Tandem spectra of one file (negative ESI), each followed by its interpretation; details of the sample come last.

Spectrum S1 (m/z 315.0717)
strong (>30%): 109.0293 [C6H5O2-] 153.0191 [C7H5O4-]
weak (<5%): 108.0215 315.0721 [C13H15O9- precursor]
-> Tentatively 2,3-dihydroxybenzoic acid 3-O-glucoside, O=C(O)c1cccc(OC2OC(CO)C(O)C(O)C2O)c1O or a related isomer (C13H16O9, [M-H]-). (p = 0.51).
Ranked candidates for C13H16O9 [M-H]-: 2,3-dihydroxybenzoic acid 3-O-glucoside, O=C(O)c1cccc(OC2OC(CO)C(O)C(O)C2O)c1O: 18%; Protocatechuic acid 3-glucoside, O=C(O)c1ccc(O)c(OC2OC(CO)C(O)C(O)C2O)c1: 9%; Protocatechuic acid 4-O-beta-glucoside, O=C(O)c1ccc(OC2OC(CO)C(O)C(O)C2O)c(O)c1: 6%; something else: 67%

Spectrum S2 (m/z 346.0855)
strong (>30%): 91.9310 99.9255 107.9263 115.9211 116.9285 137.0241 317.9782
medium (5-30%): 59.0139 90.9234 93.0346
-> The ion is C14H17O10-. What was isolated is the M+1 isotope of that ion.

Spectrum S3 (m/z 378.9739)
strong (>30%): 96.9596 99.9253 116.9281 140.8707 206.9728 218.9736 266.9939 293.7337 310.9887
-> Reads as inorganic or metal-containing ion. (p = 0.65).

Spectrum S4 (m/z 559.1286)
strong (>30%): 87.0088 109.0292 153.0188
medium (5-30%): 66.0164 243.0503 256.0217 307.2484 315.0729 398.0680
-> Small ions: 109.0292 C6H5O2-, 87.0088 C3H3O3-. Tentative formulas, best first: C28H23N4O7S- (score 0.15, explains 87%).

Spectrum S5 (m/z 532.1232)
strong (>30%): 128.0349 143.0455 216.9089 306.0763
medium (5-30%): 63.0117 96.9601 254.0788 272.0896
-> Small ions: 143.0455 C5H7N2O3-, 128.0349 C5H6NO3-. Tentative formulas, best first: C20H26N3O12S- (score 0.16, explains 86%).

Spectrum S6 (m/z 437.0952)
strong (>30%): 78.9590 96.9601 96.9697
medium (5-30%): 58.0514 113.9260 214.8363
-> Reads as inorganic or metal-containing ion. (p = 0.65).

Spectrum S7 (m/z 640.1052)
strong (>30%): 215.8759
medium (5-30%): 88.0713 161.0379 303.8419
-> Reads as inorganic or metal-containing ion. (p = 0.65).

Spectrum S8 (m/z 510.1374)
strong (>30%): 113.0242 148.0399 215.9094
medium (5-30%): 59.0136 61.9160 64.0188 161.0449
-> Small ions: 113.0242 C5H5O3-, 64.0188 C4H2N-, 59.0136 C2H3O2-.

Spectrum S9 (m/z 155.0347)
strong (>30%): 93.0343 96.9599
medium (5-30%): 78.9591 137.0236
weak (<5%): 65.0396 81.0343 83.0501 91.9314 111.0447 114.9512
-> The ion is C7H7O4-. Possibly formed in the source. Some main peaks are unassigned, so the spectrum may be mixed.

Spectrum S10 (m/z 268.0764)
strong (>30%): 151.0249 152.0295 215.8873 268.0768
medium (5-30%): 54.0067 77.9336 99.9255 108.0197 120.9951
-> The ion is C10H11N4O5-. What was isolated is the M+1 isotope of that ion.

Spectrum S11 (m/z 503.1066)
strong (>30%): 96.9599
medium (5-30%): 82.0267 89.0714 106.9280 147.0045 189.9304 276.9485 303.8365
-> Reads as inorganic or metal-containing ion. (p = 0.65).

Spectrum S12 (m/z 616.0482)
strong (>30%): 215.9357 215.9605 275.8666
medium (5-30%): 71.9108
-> Reads as inorganic or metal-containing ion. (p = 0.65).

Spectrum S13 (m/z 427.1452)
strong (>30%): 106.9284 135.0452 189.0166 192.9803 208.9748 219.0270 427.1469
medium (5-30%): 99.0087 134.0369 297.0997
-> Small ions: 99.0087 C4H3O3-.

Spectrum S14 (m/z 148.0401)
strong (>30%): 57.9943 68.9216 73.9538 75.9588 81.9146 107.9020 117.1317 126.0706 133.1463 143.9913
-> Ion formula probably C8H6NO2-. Some main peaks are unassigned, so the spectrum may be mixed.

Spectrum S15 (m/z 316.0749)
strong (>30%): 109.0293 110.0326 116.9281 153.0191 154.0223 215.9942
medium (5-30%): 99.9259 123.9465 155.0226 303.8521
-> The ion is C13H15O9-. What was isolated is the M+1 isotope of that ion.

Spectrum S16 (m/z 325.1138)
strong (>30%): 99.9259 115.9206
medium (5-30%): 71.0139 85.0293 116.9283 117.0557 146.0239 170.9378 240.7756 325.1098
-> Ion formula probably C12H21O10-. Another ion of the same compound would help confirm this. Some main peaks are unassigned, so the spectrum may be mixed.

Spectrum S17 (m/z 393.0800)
strong (>30%): 135.0447 [C8H7O2-] 179.0346 [C9H7O4-] 375.0690 [C16H16NaO9- (H2O lost)]
medium (5-30%): 134.0372 [C8H6O2-•] 161.0244 [C9H5O3-] 189.0165 [C8H6NaO4-] 191.0557 [C7H11O6-] 201.0166 [C9H6NaO4-] 217.0495 [C12H9O4-] 393.0808 [C16H18NaO10- precursor]
-> Likely formula C16H20O10 ([M+Na-2H]-, ion C16H18NaO10-). Likely class: Organooxygen compounds. Another ion of the same compound would help confirm this. (p = 0.80).

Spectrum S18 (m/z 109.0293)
strong (>30%): 67.0188 [C4H3O- (C2H2O lost)]
medium (5-30%): 53.8778 63.3396 67.5071 67.7931 70.8659 76.7542 78.6675 79.6993 109.0292 [C6H5O2- precursor]
-> Ion formula probably C6H5O2-. Another ion of the same compound would help confirm this. (p = 0.86).

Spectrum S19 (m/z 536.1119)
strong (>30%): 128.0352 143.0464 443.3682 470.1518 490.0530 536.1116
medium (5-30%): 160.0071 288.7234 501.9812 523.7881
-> Small ions: 143.0464 C5H7N2O3-, 128.0352 C5H6NO3-.

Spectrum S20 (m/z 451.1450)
strong (>30%): 89.0244 [C3H5O3-]
medium (5-30%): 64.0440 189.0012 244.8825
-> Ion formula probably C18H27O13-. (p = 0.71).

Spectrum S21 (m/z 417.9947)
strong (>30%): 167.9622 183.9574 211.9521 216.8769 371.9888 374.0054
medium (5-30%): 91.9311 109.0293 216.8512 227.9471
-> Mass differences fit CO2 to 374.0054, CH2O2 to 371.9888. Small ions: 109.0293 C6H5O2-.

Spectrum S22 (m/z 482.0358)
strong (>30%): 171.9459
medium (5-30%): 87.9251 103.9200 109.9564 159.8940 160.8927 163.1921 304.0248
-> Reads as inorganic or metal-containing ion. (p = 0.65).

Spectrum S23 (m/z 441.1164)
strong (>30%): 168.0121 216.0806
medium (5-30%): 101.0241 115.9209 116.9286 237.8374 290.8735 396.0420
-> The ion is C17H26ClO11-. Another ion of the same compound would help confirm this. Some main peaks are unassigned, so the spectrum may be mixed.

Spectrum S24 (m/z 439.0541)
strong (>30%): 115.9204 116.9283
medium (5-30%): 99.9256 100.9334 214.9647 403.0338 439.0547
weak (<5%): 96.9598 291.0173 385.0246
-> Reads as inorganic or metal-containing ion. (p = 0.65).

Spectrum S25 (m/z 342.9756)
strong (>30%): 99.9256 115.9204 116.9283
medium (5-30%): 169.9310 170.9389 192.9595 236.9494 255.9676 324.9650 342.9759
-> Reads as inorganic or metal-containing ion. (p = 0.80).

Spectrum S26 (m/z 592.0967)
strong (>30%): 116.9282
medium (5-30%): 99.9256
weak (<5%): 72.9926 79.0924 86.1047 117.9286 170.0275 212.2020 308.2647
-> Reads as inorganic or metal-containing ion. (p = 0.65).

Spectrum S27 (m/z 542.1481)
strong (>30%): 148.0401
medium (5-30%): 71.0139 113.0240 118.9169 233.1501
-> Small ions: 113.0240 C5H5O3-, 71.0139 C3H3O2-. Tentative formulas, best first: C30H25ClN3O5- (score 0.13, explains 84%).

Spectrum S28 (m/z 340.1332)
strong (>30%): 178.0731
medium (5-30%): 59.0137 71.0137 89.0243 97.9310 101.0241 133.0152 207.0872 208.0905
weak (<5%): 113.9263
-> Ion formula probably C13H23O10-. What was isolated is the M+1 isotope of that ion.

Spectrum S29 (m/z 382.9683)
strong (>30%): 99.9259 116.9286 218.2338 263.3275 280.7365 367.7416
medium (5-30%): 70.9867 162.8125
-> Reads as inorganic or metal-containing ion. (p = 0.65).

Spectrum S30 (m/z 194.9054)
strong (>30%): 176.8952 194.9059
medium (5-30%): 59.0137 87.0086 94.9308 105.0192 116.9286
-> Reads as inorganic or metal-containing ion. (p = 0.80).

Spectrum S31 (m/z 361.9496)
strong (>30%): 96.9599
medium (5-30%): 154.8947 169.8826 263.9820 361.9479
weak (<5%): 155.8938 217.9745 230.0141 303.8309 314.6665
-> Reads as inorganic or metal-containing ion. (p = 0.65).

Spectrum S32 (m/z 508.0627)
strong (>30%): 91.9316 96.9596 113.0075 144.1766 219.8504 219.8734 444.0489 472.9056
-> Reads as inorganic or metal-containing ion. (p = 0.65).

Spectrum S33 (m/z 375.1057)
strong (>30%): 59.0138 [C2H3O2-] 72.9930 [C2HO3-] 89.0245 [C3H5O3-] 151.0395 [C8H7O3-] 216.9850 217.0098
medium (5-30%): 71.0137 [C3H3O2-] 136.0163 [C7H4O3-•] 161.0242 [C9H5O3-] 339.1305
-> Likely formula C13H24O10 ([M+Cl]-, ion C13H24ClO10-). Another ion of the same compound would help confirm this. (p = 0.87).

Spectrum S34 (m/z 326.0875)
strong (>30%): 59.0137 [C2H3O2-] 99.9255 115.9202 146.0240 165.0400 [C5H9O6-] 165.0550 [C9H9O3-] 326.0876 [C14H16NO8- precursor]
medium (5-30%): 98.9780
-> Ion formula probably C14H16NO8-. (p = 0.69).
